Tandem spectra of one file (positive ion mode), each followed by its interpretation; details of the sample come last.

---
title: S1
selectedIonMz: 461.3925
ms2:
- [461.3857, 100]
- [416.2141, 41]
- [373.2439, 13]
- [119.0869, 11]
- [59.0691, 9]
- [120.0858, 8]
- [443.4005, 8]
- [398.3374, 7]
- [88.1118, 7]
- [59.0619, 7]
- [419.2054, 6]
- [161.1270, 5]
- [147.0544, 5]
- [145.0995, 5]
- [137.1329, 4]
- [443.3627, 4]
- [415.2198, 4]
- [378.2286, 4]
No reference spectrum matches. Formula: undetermined. Fragments with one fitting formula: 137.1329 C10H17+, 88.1118 C5H14N+. It comes off at 3.4 min.

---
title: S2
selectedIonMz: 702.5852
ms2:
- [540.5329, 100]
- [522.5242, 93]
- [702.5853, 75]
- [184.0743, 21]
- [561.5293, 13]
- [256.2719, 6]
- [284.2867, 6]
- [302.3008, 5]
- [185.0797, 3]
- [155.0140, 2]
Likely the lipid HexCer 34:0;O2 (C40H79NO8, [M+H]+). (p = 0.72). It comes off at 6.4 min.
Annotated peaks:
522.5242 = C34H68NO2+ loss of C6H12O6
540.5329 = C34H70NO3+ loss of C6H10O5
702.5853 = precursor

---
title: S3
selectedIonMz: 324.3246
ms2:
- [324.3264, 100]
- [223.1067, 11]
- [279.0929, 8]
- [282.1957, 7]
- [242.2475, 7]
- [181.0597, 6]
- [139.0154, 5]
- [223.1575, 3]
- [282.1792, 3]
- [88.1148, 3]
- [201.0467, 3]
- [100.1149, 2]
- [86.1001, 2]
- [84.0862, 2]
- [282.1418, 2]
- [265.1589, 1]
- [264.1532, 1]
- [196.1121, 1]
Composition C21H42NO+; not identified further. May be an in-source fragment. It comes off at 3.6 min.

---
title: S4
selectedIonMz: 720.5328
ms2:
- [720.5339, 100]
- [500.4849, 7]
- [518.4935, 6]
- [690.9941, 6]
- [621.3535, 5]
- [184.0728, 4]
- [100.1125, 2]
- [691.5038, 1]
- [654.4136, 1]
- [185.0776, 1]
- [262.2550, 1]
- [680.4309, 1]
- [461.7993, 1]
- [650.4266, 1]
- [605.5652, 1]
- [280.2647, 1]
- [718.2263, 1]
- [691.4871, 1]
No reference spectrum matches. Formula: undetermined. Fragments with one fitting formula: 100.1125 C6H14N+. It comes off at 5.2 min.

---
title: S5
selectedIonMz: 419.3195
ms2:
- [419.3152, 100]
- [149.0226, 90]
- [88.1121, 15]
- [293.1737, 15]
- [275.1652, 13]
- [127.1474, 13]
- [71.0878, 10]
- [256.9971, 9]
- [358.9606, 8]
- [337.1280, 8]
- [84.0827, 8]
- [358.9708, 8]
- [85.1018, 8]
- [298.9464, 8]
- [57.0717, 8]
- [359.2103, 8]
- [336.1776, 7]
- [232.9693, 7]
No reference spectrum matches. Formula: undetermined. Fragments with one fitting formula: 127.1474 C9H19+, 88.1121 C5H14N+, 85.1018 C6H13+. It comes off at 17.6 min.

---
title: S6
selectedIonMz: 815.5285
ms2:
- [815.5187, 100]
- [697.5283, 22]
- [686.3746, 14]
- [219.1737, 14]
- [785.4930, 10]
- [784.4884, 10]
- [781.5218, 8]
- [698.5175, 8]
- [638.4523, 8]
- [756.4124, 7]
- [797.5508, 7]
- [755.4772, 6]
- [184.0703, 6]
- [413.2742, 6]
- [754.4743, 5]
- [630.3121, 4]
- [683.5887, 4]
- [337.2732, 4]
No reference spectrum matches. Formula: undetermined. Losses from the precursor: CH5N to 784.4884. It comes off at 5.0 min.

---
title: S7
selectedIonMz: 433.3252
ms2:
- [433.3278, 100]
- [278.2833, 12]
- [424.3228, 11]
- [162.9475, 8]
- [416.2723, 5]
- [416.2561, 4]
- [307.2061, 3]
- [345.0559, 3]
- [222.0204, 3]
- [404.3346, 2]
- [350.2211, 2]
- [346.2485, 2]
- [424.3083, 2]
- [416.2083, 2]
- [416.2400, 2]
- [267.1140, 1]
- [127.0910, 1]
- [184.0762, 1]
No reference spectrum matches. Formula: undetermined. It comes off at 7.8 min.

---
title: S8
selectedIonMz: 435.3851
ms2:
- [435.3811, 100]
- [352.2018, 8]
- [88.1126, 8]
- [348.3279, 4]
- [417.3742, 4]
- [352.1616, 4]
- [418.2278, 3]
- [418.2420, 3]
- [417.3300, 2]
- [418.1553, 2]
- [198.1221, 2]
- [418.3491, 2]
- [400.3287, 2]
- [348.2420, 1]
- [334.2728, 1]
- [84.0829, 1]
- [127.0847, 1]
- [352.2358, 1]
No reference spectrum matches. Formula: undetermined. Losses from the precursor: H2O to 417.3742. Fragments with one fitting formula: 88.1126 C5H14N+. It comes off at 3.7 min.

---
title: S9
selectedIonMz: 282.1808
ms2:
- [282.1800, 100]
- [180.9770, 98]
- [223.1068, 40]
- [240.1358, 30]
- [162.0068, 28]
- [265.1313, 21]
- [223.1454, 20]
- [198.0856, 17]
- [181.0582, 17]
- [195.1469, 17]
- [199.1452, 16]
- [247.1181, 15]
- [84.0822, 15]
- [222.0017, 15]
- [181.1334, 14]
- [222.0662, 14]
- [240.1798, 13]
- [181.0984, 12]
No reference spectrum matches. Formula: undetermined. Losses from the precursor: C3H9N to 223.1068. It comes off at 18.4 min.

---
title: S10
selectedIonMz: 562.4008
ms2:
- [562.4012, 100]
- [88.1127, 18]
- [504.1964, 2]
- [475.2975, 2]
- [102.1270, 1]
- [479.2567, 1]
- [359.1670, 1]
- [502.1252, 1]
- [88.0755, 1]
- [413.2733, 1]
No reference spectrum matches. Tentative formulas, best first: C35H52N3O3+ 0.09. Fragments with one fitting formula: 102.1270 C6H16N+, 88.1127 C5H14N+. It comes off at 11.7 min.

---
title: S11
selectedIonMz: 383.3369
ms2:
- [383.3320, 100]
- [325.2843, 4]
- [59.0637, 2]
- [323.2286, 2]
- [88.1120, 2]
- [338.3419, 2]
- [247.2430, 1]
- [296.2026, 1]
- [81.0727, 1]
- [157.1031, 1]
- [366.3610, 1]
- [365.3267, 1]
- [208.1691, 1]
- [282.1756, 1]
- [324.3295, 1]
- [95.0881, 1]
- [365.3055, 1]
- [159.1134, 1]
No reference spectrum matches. Formula: undetermined. Losses from the precursor: H2O to 365.3267. Fragments with one fitting formula: 88.1120 C5H14N+. It comes off at 4.4 min.

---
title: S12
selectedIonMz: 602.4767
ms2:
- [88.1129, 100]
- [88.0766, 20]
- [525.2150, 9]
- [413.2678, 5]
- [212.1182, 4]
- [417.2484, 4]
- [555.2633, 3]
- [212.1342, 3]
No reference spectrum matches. Formula: undetermined. Fragments with one fitting formula: 88.1129 C5H14N+, 88.0766 C4H10NO+. It comes off at 16.2 min.

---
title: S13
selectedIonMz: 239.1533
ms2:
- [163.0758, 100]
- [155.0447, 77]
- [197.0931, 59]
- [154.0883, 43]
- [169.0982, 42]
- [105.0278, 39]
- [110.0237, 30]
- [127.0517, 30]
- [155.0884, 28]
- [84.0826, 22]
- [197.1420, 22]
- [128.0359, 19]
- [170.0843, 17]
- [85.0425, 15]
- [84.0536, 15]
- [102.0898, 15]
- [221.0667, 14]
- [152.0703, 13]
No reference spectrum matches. Formula: undetermined. Losses from the precursor: C2H2O to 197.1420. It comes off at 5.0 min.

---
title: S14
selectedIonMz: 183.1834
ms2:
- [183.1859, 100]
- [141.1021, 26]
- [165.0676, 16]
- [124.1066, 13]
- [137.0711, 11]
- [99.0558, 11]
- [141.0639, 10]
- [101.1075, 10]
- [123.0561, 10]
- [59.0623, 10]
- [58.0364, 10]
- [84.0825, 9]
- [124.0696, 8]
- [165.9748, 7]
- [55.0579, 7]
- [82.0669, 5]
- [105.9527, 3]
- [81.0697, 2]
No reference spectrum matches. Formula: undetermined. It comes off at 9.0 min.

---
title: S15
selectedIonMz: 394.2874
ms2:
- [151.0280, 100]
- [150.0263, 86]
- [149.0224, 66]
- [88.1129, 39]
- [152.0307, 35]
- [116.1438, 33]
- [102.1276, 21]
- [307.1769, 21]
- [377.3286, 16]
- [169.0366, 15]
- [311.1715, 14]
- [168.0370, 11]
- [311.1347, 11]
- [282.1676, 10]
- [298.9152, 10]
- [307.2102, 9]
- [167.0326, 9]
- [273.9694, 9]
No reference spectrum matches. Formula: undetermined. Fragments with one fitting formula: 116.1438 C7H18N+, 102.1276 C6H16N+, 88.1129 C5H14N+. It comes off at 14.9 min.

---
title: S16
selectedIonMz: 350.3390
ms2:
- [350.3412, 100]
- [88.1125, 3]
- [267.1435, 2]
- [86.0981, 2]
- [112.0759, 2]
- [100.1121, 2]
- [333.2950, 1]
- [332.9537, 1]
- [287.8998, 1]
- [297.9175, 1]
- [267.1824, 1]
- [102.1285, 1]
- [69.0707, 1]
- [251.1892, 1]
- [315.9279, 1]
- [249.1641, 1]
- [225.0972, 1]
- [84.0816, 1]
Tentative composition C23H44NO+. It comes off at 17.2 min.

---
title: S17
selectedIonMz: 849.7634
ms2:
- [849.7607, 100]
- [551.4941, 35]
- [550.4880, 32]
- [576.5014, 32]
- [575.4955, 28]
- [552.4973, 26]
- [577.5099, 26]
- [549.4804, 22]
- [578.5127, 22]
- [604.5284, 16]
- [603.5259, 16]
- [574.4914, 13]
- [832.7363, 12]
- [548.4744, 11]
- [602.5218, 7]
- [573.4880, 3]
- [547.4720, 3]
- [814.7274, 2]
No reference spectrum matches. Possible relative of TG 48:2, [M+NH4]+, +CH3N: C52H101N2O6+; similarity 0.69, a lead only. Formula: undetermined. Losses from the precursor: NH3 to 832.7363. It comes off at 10.1 min.

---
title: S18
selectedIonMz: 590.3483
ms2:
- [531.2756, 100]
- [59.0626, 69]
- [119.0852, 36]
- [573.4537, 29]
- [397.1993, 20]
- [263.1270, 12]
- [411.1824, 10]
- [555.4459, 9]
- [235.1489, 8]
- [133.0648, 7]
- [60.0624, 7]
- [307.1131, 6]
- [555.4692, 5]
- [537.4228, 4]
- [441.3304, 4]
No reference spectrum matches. Formula: undetermined. Losses from the precursor: C3H9N to 531.2756. Fragments with one fitting formula: 119.0852 C9H11+. It comes off at 2.5 min.

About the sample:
Organism: Homo sapiens
Run details: clinical group: scleroderma, high risk, borderline pulmonary pressures; material: plasma; treatment: peak exercise; method: reversed-phase LC-MS, positive mode, QTOF
Data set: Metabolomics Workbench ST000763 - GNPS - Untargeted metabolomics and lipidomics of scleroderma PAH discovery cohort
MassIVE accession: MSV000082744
